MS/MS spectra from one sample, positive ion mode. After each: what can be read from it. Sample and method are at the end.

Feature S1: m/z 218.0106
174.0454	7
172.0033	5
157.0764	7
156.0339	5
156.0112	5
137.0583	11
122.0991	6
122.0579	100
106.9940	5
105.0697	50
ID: No confident formula. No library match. Elutes at 85 s.

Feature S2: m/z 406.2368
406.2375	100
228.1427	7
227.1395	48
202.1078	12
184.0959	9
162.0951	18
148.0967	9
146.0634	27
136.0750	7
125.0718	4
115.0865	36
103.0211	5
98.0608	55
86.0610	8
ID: By mass alone: 148.0967 C6H14NO3+, 115.0865 C5H11N2O+. No confident formula. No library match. Elutes at 183 s.

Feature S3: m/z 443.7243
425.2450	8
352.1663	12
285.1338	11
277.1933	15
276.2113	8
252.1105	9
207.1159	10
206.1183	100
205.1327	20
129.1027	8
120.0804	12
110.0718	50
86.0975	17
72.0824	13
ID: By mass alone: 129.1027 C6H13N2O+, 120.0804 C8H10N+, 110.0718 C5H8N3+. No confident formula. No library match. Elutes at 220 s.

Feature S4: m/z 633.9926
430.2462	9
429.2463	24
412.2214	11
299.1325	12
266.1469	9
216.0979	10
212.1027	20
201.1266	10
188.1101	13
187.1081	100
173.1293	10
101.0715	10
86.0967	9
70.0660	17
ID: By mass alone: 173.1293 C8H17N2O2+, 101.0715 C4H9N2O+, 86.0967 C5H12N+. No confident formula. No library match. Elutes at 225 s.

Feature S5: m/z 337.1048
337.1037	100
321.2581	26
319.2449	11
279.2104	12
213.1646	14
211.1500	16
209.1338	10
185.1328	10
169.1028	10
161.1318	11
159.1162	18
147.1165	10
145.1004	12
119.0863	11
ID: Composition C18H18NaO5+; not identified further. Another ion of the same compound would help confirm this. Elutes at 383 s.

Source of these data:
Organism: Acinonyx jubatus
Acquired on: maXis
Sample metadata: treatment: diet change to new meat diet; health: healthy; material: feces; method: C18 positive ESI maXis; time: DAY 4
Data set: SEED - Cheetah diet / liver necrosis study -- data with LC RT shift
